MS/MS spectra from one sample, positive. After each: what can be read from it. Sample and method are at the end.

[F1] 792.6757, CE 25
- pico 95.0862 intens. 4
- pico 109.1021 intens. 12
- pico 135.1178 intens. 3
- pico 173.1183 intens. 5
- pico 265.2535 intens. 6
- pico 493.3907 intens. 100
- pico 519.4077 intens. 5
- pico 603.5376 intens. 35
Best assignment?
Composition C48H90NO7+; not identified further. tR 797 s.

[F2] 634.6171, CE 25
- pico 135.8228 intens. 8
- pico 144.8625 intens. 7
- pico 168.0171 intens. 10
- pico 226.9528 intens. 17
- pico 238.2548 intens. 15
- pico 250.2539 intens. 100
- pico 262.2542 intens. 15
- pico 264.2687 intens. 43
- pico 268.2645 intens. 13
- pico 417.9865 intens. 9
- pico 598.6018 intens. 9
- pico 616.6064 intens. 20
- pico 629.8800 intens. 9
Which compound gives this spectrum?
Composition C41H80NO3+; not identified further. This scan alone may not settle the call. tR 798 s.

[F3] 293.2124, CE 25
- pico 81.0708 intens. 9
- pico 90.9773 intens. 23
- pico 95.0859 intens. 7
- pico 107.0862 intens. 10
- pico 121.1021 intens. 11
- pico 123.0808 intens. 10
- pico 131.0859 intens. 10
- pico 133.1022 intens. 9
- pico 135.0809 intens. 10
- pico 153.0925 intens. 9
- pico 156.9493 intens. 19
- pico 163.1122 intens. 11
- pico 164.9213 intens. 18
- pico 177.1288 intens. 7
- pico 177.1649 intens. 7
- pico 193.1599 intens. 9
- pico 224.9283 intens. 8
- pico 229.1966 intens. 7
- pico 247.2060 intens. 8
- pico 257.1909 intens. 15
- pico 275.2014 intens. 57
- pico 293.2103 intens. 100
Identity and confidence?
Neutral losses: CH2O2 + H2O to 229.1966. Low-mass fragments fit 153.0925 C9H13O2+, 133.1022 C10H13+, 121.1021 C9H13+, 107.0862 C8H11+, 95.0859 C7H11+, 81.0708 C6H9+. tR 795 s.

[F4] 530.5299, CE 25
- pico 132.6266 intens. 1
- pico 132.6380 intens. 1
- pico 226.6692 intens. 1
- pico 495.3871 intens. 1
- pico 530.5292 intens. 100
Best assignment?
Composition C34H69NNaO+; not identified further. Another ion of the same compound would help confirm this. tR 799 s.

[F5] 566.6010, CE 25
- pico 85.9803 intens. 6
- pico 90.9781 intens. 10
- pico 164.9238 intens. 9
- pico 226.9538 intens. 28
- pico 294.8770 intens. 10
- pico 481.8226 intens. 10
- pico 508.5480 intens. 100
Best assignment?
Reads as inorganic or metal-containing ion. (p = 0.80). tR 799 s.

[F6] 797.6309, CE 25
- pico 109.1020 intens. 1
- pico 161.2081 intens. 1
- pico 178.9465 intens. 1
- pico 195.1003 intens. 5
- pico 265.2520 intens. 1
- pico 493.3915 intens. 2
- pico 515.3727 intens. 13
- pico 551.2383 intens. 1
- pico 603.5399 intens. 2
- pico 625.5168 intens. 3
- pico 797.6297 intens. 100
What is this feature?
Composition C48H86NaO7+; not identified further. tR 797 s.

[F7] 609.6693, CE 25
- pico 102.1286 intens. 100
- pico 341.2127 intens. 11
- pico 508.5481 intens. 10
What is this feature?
Tentative formulas, best first: C40H85N2O+ 0.51. The first would be C40H84N2O as [M+H]+. If C40H85N2O+: peaks explained: 508.5481 C34H70NO+, 102.1286 C6H16N+. tR 798 s.

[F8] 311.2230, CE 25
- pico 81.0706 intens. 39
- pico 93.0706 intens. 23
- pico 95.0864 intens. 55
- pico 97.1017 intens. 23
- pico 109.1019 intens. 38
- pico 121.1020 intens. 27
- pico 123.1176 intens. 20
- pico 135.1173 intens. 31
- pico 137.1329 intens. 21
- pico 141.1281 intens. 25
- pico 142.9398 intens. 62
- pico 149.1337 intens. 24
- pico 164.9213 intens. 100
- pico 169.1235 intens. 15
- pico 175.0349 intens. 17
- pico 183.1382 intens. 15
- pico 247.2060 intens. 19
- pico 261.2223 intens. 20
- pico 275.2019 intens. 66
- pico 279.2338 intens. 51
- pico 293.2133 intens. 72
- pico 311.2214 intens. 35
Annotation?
Composition C18H31O4+; not identified further. (p = 0.97) The spectrum may be mixed. tR 796 s.
Peak assignments: 81.0706 = C6H9+; 93.0706 = C7H9+; 95.0864 = C7H11+; 97.1017 = C7H13+; 109.1019 = C8H13+; 121.1020 = C9H13+; 123.1176 = C9H15+; 135.1173 = C10H15+; 137.1329 = C10H17+; 141.1281 = C9H17O+; 149.1337 = C11H17+; 169.1235 = C10H17O2+; 275.2019 = C18H27O2+; 293.2133 = C18H29O3+; 311.2214 = precursor

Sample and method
Sample origin: Mus musculus
MS platform: Thermo Q Exactive Plus Orbitrap
Genotype: wild type
Material: liver
Method: positive mode, reversed phase C18
Time: 16 weeks
Treatment: normal diet
Sample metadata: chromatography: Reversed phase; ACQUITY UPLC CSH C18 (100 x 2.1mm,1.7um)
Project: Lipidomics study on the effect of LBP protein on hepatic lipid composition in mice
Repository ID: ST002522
